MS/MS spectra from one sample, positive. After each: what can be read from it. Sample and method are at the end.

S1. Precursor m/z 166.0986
(81.0659 8%) (82.0649 13%)(C5H8N+ (C3H4N2O lost)) (83.0591 12%)(C4H7N2+ (C4H5NO lost)) (106.0623 11%) (110.0934 6%) (122.0682 14%) (122.0829 15%)(C7H10N2+•) (123.0952 22%) (124.0863 100%)(C6H10N3+ (C2H2O lost)) (125.0817 35%) (125.1000 20%) (126.0808 9%) (148.0846 9%) (149.0821 5%) (151.0632 9%) (166.0980 90%)(C8H12N3O+ precursor)
ID: Tentative composition C8H12N3O+. A better scan would help confirm this. (p = 0.58). RT 8.9 min.
Candidates for C8H11N3O [M+H]+, with the chance of each: N-(4,6-dimethylpyrimidin-2-yl)acetamide, CC(=O)Nc1nc(C)cc(C)n1 (10%) | something else (90%)

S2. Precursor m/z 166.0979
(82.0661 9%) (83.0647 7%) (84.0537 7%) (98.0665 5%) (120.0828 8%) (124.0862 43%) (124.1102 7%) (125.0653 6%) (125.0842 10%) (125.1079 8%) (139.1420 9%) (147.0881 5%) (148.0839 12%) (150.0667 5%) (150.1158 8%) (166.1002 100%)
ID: Losses from the precursor: C2H2O to 124.0862. Ranked ion formulas (unconfirmed): C8H12N3O+ 0.56. The first would be C8H11N3O as [M+H]+. Under C8H12N3O+: assigned ions: 150.0667 C7H8N3O+, 124.0862 C6H10N3+, 82.0661 C5H8N+. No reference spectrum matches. RT 9.0 min.

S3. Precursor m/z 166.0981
(82.9482 13%) (83.0581 11%) (85.0399 5%)(C3H5N2O+ (C5H7N lost)) (98.0707 9%)(C4H8N3+ (C4H4O lost)) (106.0663 9%) (120.0781 14%) (121.0992 14%) (124.0870 100%)(C6H10N3+ (C2H2O lost)) (125.0372 11%) (125.0828 14%) (126.0919 8%) (129.0719 7%) (135.9605 5%) (139.1316 5%) (148.0876 38%)(C8H10N3+ (H2O lost)) (149.0725 15%) (166.0976 70%)(C8H12N3O+ precursor)
ID: Ion C8H12N3O+, likely [M+H]+ of C8H11N3O; structure open. A better scan would help confirm this. (p = 0.80). RT 9.1 min.

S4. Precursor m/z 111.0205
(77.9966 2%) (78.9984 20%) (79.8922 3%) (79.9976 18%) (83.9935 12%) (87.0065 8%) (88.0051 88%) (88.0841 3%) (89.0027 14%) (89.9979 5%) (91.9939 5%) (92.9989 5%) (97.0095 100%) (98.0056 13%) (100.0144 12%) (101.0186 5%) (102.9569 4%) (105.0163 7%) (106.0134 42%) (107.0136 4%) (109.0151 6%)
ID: Tentative composition C2H8O3P+. A better scan would help confirm this. Some main peaks are unassigned, so the spectrum may be mixed. RT 8.9 min.

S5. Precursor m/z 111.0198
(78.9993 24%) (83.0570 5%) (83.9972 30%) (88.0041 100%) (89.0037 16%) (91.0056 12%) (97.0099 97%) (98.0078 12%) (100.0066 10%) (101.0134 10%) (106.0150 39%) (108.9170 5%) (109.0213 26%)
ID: Composition C2H8O3P+; not identified further. A better scan would help confirm this. Some main peaks are unassigned, so the spectrum may be mixed. RT 9.1 min.

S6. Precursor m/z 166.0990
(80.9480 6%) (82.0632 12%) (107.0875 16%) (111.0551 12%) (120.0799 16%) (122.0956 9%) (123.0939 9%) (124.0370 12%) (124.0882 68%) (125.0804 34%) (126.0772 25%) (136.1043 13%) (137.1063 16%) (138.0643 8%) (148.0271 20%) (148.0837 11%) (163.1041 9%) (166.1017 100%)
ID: Losses from the precursor: C2H2O to 124.0882, HNCO to 123.0939. Fragments with one fitting formula: 111.0551 C5H7N2O+. Formula: undetermined. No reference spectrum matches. RT 9.1 min.

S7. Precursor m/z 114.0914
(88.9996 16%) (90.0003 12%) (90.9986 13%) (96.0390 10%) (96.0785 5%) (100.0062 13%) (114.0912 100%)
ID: Composition C6H12NO+; not identified further. RT 9.1 min.

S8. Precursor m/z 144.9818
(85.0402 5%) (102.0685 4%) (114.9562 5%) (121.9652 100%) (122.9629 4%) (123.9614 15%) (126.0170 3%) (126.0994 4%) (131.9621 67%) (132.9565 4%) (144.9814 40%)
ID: Likely inorganic or metal-containing ion. (p = 0.80). RT 8.9 min.

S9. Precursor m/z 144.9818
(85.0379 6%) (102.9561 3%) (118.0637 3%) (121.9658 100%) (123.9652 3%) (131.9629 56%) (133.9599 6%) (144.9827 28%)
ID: Likely inorganic or metal-containing ion. (p = 0.80). RT 9.0 min.

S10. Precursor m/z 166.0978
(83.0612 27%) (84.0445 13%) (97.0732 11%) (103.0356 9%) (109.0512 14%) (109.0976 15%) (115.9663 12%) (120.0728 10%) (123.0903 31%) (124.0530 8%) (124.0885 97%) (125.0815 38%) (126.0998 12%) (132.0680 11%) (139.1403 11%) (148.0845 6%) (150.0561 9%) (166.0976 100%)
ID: Composition C8H12N3O+; not identified further. A better scan would help confirm this. RT 9.2 min.

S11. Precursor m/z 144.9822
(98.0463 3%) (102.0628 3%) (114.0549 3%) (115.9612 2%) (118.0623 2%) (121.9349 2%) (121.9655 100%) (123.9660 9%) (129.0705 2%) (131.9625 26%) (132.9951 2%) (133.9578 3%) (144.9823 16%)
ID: Likely inorganic or metal-containing ion. (p = 0.80). RT 9.0 min.

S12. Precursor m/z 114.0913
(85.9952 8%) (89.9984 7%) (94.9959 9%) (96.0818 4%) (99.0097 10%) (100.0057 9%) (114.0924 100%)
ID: Tentative composition C6H12NO+. RT 9.0 min.

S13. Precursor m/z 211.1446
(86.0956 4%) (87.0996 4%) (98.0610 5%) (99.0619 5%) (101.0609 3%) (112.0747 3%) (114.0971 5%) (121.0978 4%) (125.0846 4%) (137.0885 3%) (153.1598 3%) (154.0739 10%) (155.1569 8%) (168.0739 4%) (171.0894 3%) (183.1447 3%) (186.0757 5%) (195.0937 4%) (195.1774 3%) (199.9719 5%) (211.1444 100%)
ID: Tentatively Cyclo(proline-leucine), CC(C)CC1NC(=O)C2CCCN2C1=O or a related isomer (C11H18N2O2, [M+H]+). RT 9.2 min.

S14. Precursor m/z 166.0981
(83.0583 15%) (107.0579 10%) (122.0834 13%)(C7H10N2+•) (123.0912 15%)(C7H11N2+ (HNCO lost)) (123.1139 9%) (124.0499 6%)(C5H6N3O+ (C3H6 lost)) (124.0869 100%)(C6H10N3+ (C2H2O lost)) (125.0594 6%) (125.0831 16%) (126.0625 7%) (150.0625 7%) (166.0979 37%)(C8H12N3O+ precursor)
ID: Ion C8H12N3O+, likely [M+H]+ of C8H11N3O; structure open. A better scan would help confirm this. (p = 0.80). RT 9.1 min.

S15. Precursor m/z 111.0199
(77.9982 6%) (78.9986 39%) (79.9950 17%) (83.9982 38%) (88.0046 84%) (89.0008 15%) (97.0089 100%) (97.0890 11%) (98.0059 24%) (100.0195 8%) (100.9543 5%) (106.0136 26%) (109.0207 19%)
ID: Tentative composition C2H8O3P+. A better scan would help confirm this. Some main peaks are unassigned, so the spectrum may be mixed. RT 8.9 min.

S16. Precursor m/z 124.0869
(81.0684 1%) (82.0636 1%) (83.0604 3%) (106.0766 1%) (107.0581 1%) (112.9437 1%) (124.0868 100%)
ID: Composition C6H10N3+; not identified further. RT 9.0 min.

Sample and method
Mass spectrometer: maXis
Method: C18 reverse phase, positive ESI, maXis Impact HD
Run type: blank
Project: HMP cultures full set
